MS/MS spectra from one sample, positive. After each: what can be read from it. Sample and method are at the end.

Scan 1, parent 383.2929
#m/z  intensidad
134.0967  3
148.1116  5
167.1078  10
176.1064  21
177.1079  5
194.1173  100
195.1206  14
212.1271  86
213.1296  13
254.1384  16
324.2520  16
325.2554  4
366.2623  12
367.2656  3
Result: Ion formula probably C21H39N2O4+. Estimated probability 0.78. It comes off at 7.4 min.
Peak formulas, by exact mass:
  148.1116 C10H14N+
  167.1078 C10H15O2+
  176.1064 C11H14NO+
  194.1173 C11H16NO2+
  212.1271 C11H18NO3+
  254.1384 C13H20NO4+
  324.2520 C19H34NO3+ (C2H5NO lost)
  366.2623 C21H36NO4+ (NH3 lost)

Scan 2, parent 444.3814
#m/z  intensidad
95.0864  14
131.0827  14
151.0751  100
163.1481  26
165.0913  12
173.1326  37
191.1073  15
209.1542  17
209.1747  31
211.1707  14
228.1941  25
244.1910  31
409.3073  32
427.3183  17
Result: Ion formula probably C29H50NO2+. This scan alone may not settle the call. Estimated probability 0.76. It comes off at 9.9 min.
Peak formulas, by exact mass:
  95.0864 C7H11+
  151.0751 C9H11O2+
  165.0913 C10H13O2+
  173.1326 C13H17+
  191.1073 C12H15O2+
  209.1542 C13H21O2+
  211.1707 C13H23O2+
  228.1941 C13H26NO2+

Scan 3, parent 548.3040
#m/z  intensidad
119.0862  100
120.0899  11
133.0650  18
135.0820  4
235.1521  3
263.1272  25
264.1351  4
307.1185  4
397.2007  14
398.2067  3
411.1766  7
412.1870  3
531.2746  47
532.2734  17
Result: Likely formula C33H38O6 ([M+NH4]+, ion C33H42NO6+). Estimated probability 0.87. It comes off at 9.6 min.
Peak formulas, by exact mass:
  119.0862 C9H11+
  133.0650 C9H9O+
  263.1272 C15H19O4+
  307.1185 C16H19O6+
  397.2007 C24H29O5+
  411.1766 C24H27O6+
  531.2746 C33H39O6+ (NH3 lost)
  532.2734 C32H38NO6+ (CH4 lost)

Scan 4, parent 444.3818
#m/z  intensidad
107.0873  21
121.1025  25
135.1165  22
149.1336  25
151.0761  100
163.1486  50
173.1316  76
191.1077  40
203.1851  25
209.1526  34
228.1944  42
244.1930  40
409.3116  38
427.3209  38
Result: Ion formula probably C29H50NO2+. This scan alone may not settle the call. Estimated probability 0.77. It comes off at 9.9 min.
Peak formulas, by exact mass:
  107.0873 C8H11+
  151.0761 C9H11O2+
  173.1316 C13H17+
  191.1077 C12H15O2+
  209.1526 C13H21O2+
  228.1944 C13H26NO2+

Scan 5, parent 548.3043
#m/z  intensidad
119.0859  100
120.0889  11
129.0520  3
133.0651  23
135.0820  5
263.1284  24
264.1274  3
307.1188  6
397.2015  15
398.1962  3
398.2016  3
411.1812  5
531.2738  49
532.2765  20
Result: Likely formula C33H38O6 ([M+NH4]+, ion C33H42NO6+). This scan alone may not settle the call. Estimated probability 0.84. It comes off at 9.6 min.
Peak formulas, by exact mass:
  119.0859 C9H11+
  133.0651 C9H9O+
  135.0820 C9H11O+
  263.1284 C15H19O4+
  307.1188 C16H19O6+
  397.2015 C24H29O5+
  411.1812 C24H27O6+
  531.2738 C33H39O6+ (NH3 lost)

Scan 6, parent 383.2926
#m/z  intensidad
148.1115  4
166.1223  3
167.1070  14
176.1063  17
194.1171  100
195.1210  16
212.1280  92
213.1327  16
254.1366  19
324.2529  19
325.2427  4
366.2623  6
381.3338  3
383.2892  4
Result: Ion formula probably C21H39N2O4+. Estimated probability 0.78. It comes off at 7.4 min.
Peak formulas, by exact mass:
  167.1070 C10H15O2+
  176.1063 C11H14NO+
  194.1171 C11H16NO2+
  212.1280 C11H18NO3+
  254.1366 C13H20NO4+
  324.2529 C19H34NO3+ (C2H5NO lost)
  366.2623 C21H36NO4+ (NH3 lost)
  383.2892 precursor

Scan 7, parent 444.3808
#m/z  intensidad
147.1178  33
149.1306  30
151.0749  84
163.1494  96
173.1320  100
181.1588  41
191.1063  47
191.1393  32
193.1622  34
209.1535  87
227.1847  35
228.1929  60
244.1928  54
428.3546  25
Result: Ion formula probably C29H50NO2+. This scan alone may not settle the call. Estimated probability 0.75. It comes off at 9.8 min.
Peak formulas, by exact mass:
  147.1178 C11H15+
  151.0749 C9H11O2+
  173.1320 C13H17+
  181.1588 C12H21O+
  191.1063 C12H15O2+
  209.1535 C13H21O2+
  428.3546 C28H46NO2+ (CH4 lost)

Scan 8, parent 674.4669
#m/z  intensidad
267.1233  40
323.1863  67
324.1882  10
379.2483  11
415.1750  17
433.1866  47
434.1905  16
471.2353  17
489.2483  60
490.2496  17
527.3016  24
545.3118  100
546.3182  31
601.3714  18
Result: [M+NH4]+ of C39H60O8; a weak lead is CC(C)(C)c1cc(CCC(=O)OCC(CO)(CO)COC(=O)CCc2cc(C(C)(C)C)c(O)c(C(C)(C)C)c2)cc(C(C)(C)C)c1O or something close to it. Estimated probability 0.52. It comes off at 9.8 min.
Peak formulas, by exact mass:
  267.1233 C14H19O5+
  323.1863 C18H27O5+
  379.2483 C22H35O5+
  433.1866 C23H29O8+
  489.2483 C27H37O8+
  545.3118 C31H45O8+
  601.3714 C35H53O8+ (C4H11N lost)
Candidates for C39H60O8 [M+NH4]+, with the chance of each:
  CC(C)(C)c1cc(CCC(=O)OCC(CO)(CO)COC(=O)CCc2cc(C(C)(C)C)c(O)c(C(C)(C)C)c2)cc(C(C)(C)C)c1O (43%)
  something else (57%)

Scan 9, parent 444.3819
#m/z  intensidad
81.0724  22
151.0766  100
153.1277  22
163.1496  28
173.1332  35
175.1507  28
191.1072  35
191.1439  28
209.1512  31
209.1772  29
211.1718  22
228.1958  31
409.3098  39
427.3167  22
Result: Ion formula probably C29H50NO2+. This scan alone may not settle the call. Estimated probability 0.77. It comes off at 9.9 min.
Peak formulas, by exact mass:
  151.0766 C9H11O2+
  153.1277 C10H17O+
  173.1332 C13H17+
  191.1072 C12H15O2+
  191.1439 C13H19O+
  209.1512 C13H21O2+
  228.1958 C13H26NO2+

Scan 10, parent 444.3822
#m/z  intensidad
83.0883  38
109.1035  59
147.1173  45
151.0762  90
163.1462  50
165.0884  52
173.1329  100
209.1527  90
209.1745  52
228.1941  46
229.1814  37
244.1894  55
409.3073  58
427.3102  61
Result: Ion formula probably C29H50NO2+. Some main peaks are unassigned, so the spectrum may be mixed. It comes off at 9.8 min.

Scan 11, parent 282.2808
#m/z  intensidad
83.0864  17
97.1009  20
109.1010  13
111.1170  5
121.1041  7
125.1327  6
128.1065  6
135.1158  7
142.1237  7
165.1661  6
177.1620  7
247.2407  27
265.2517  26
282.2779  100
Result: Tentatively the lipid FA 18:1 amide (C18H35NO, [M+H]+). Estimated probability 0.52. It comes off at 8.3 min.
Peak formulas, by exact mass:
  83.0864 C6H11+
  97.1009 C7H13+
  109.1010 C8H13+
  111.1170 C8H15+
  125.1327 C9H17+
  128.1065 C7H14NO+
  142.1237 C8H16NO+
  247.2407 C18H31+ (H2O + NH3 lost)
  265.2517 C18H33O+ (NH3 lost)
  282.2779 precursor

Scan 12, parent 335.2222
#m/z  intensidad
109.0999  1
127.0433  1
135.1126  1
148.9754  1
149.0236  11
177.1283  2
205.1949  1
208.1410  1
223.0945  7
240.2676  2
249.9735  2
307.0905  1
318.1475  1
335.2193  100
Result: Ion formula C18H32NaO4+; adduct and structure open. This ion alone may not settle the call. It comes off at 9.4 min.

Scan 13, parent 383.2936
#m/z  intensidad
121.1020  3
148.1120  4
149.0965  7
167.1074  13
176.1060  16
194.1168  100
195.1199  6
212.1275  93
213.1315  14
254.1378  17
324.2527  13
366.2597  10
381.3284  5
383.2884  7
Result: Ion formula probably C21H39N2O4+. Estimated probability 0.78. It comes off at 7.4 min.
Peak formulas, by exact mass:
  148.1120 C10H14N+
  149.0965 C10H13O+
  167.1074 C10H15O2+
  176.1060 C11H14NO+
  194.1168 C11H16NO2+
  212.1275 C11H18NO3+
  254.1378 C13H20NO4+
  324.2527 C19H34NO3+ (C2H5NO lost)
  366.2597 C21H36NO4+ (NH3 lost)
  383.2884 precursor

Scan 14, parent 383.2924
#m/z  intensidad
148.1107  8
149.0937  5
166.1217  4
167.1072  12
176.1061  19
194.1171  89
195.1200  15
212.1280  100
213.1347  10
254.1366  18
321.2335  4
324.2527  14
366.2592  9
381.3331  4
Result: Ion formula probably C21H39N2O4+. Estimated probability 0.78. It comes off at 7.4 min.
Peak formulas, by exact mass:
  148.1107 C10H14N+
  149.0937 C5H13N2O3+
  167.1072 C10H15O2+
  176.1061 C11H14NO+
  194.1171 C11H16NO2+
  212.1280 C11H18NO3+
  254.1366 C13H20NO4+
  324.2527 C19H34NO3+ (C2H5NO lost)

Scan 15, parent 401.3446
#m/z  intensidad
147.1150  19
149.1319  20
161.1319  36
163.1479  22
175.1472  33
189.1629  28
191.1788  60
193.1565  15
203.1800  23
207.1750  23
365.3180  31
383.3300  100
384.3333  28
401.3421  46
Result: Ion formula probably C27H45O2+. This scan alone may not settle the call. Estimated probability 0.85. It comes off at 9.6 min.
Peak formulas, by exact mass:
  147.1150 C11H15+
  161.1319 C12H17+
  175.1472 C13H19+
  189.1629 C14H21+
  193.1565 C13H21O+
  207.1750 C14H23O+
  365.3180 C27H41+ (2 H2O lost)
  383.3300 C27H43O+ (H2O lost)
  401.3421 precursor
Candidates, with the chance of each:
  7alpha,25-dihydroxycholesterol, CC(CCCC(C)(C)O)C1CCC2C3C(O)C=C4CC(O)CCC4(C)C3CCC12C as [M+H-H2O]+ (16%)
  alfacalcidol, C=C1C(=CC=C2CCCC3(C)C2CCC3C(C)CCCC(C)C)CC(O)CC1O as [M+H]+ (9%)
  25-epoxycholesterol, CC(CCC1OC1(C)C)C1CCC2C3CC=C4CC(O)CCC4(C)C3CCC12C as [M+H]+ (4%)
  something else (71%)

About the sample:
Organism or sample type: Euphorbia platyclada
Acquired on: Maxis II q-TOF
Preparation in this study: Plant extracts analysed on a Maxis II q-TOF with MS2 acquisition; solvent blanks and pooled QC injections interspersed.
Material: stem
Dataset: Various plant parts
MassIVE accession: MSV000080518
